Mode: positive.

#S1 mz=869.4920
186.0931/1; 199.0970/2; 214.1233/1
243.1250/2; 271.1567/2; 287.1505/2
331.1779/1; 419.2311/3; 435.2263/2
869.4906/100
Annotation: No confident match or formula. Retention 7.9 min.

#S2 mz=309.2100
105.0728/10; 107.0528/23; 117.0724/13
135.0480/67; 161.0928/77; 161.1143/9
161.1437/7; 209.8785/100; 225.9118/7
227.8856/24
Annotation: No annotation. Retention 7.9 min.

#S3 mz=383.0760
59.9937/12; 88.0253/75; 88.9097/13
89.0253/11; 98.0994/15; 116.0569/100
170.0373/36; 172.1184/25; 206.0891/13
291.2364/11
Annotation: Not annotated. Retention 8.0 min.

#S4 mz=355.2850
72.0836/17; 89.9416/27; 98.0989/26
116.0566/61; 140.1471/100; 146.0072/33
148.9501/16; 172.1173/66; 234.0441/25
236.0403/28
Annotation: Not annotated. Retention 8.1 min.

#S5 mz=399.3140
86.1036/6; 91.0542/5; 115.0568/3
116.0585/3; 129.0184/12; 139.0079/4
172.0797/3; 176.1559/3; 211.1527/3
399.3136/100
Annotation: Fragments with one fitting formula: 91.0542 C7H7+. Retention 8.1 min.

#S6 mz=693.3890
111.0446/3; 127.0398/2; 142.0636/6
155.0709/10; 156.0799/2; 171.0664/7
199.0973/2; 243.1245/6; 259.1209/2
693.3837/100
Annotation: Fragments with one fitting formula: 127.0398 C6H7O3+. Retention 8.2 min.

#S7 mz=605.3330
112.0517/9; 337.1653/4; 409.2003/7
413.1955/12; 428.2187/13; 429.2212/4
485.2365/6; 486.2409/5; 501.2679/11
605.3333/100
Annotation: Unassigned. Retention 8.3 min.

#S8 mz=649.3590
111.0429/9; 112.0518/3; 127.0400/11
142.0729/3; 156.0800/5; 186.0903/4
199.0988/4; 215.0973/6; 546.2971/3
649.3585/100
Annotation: Fragments with one fitting formula: 127.0400 C6H7O3+. Retention 8.3 min.

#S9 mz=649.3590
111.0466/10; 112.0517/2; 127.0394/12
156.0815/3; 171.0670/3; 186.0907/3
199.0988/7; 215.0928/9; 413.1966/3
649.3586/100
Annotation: Fragments with one fitting formula: 156.0815 C11H10N+. Retention 8.3 min.

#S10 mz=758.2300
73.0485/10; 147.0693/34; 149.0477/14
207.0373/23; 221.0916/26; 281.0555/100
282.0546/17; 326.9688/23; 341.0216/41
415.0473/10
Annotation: Reads as siloxane background ion. A better scan would help confirm this. (p = 0.91). Retention 8.4 min.

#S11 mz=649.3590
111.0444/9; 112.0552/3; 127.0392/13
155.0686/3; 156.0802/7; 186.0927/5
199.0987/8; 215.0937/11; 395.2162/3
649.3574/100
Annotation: No confident match or formula. Retention 8.4 min.

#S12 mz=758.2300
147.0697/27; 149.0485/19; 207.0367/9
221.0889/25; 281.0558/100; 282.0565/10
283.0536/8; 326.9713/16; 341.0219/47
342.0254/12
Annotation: Reads as siloxane background ion. A better scan would help confirm this. (p = 0.88). Retention 8.4 min.

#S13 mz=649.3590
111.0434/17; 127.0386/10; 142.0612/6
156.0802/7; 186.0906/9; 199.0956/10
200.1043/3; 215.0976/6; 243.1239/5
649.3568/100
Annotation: Unassigned. Retention 8.4 min.

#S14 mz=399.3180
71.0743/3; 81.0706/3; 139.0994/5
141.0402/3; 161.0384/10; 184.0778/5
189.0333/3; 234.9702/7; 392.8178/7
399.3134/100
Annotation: Fragments with one fitting formula: 81.0706 C6H9+. Retention 8.4 min.

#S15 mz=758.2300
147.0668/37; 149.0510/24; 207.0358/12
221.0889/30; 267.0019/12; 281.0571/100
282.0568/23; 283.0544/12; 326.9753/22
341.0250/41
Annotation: Reads as siloxane background ion. A better scan would help confirm this. (p = 0.88). Retention 8.4 min.

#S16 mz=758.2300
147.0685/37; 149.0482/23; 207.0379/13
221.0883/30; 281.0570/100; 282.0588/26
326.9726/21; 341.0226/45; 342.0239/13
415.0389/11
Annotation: Reads as siloxane background ion. A better scan would help confirm this. (p = 0.89). Retention 8.5 min.

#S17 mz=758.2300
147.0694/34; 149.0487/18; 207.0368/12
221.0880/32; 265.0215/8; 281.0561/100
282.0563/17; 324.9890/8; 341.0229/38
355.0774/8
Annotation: Reads as siloxane background ion. A better scan would help confirm this. (p = 0.88). Retention 8.5 min.

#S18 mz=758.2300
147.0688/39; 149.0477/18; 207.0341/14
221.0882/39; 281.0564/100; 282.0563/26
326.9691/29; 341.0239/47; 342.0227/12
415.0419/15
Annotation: Reads as siloxane background ion. A better scan would help confirm this. (p = 0.85). Retention 8.5 min.

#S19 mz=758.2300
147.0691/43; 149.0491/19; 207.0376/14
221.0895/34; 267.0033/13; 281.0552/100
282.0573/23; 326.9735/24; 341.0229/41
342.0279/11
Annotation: Reads as siloxane background ion. A better scan would help confirm this. (p = 0.88). Retention 8.5 min.

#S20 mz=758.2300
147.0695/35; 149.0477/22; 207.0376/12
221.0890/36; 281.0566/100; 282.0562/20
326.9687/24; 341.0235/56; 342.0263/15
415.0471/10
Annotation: Reads as siloxane background ion. A better scan would help confirm this. (p = 0.90). Retention 8.5 min.

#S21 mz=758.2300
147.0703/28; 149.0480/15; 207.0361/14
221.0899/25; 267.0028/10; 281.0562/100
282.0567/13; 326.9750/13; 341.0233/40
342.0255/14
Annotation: Reads as siloxane background ion. A better scan would help confirm this. (p = 0.89). Retention 8.6 min.

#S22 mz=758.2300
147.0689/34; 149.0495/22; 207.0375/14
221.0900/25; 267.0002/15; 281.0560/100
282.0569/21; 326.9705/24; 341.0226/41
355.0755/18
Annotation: Reads as siloxane background ion. A better scan would help confirm this. (p = 0.89). Retention 8.6 min.

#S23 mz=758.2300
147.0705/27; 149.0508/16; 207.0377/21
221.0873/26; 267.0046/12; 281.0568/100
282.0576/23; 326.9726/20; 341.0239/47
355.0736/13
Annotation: Reads as siloxane background ion. A better scan would help confirm this. (p = 0.91). Retention 8.6 min.

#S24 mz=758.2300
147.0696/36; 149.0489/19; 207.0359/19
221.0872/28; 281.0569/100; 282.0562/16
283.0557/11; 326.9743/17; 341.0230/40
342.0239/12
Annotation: Reads as siloxane background ion. A better scan would help confirm this. (p = 0.91). Retention 8.6 min.

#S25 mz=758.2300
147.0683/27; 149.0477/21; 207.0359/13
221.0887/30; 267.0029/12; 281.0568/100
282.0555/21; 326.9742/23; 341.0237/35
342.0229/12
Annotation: Reads as siloxane background ion. A better scan would help confirm this. (p = 0.92). Retention 8.6 min.

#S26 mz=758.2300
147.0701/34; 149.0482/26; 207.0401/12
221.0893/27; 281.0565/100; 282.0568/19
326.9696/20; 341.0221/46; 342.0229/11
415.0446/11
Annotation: Reads as siloxane background ion. A better scan would help confirm this. (p = 0.93). Retention 8.7 min.

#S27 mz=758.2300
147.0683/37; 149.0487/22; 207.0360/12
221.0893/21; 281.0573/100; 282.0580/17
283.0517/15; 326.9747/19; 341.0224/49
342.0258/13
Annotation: Reads as siloxane background ion. A better scan would help confirm this. (p = 0.93). Retention 8.7 min.

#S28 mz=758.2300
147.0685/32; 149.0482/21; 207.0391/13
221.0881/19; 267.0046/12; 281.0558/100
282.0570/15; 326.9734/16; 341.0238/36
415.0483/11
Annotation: Reads as siloxane background ion. A better scan would help confirm this. (p = 0.93). Retention 8.7 min.

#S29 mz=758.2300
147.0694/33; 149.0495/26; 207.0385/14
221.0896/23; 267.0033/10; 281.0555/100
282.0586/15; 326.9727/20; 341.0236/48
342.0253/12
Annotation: Reads as siloxane background ion. A better scan would help confirm this. (p = 0.93). Retention 8.7 min.

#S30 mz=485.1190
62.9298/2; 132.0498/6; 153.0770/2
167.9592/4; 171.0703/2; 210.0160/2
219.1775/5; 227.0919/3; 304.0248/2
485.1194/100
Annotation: Fragments with one fitting formula: 153.0770 C5H13O5+. Retention 8.7 min.

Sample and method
Organism or sample type: Bacillus velezensis and Gaeumannomyces graminis
Instrument: Xevo G2 Q-Tof
Preparation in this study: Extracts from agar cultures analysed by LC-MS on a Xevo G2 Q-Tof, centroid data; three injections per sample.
Setting: co-culture zone, B. velezensis side
Treatment: co-culture with G. graminis
Title: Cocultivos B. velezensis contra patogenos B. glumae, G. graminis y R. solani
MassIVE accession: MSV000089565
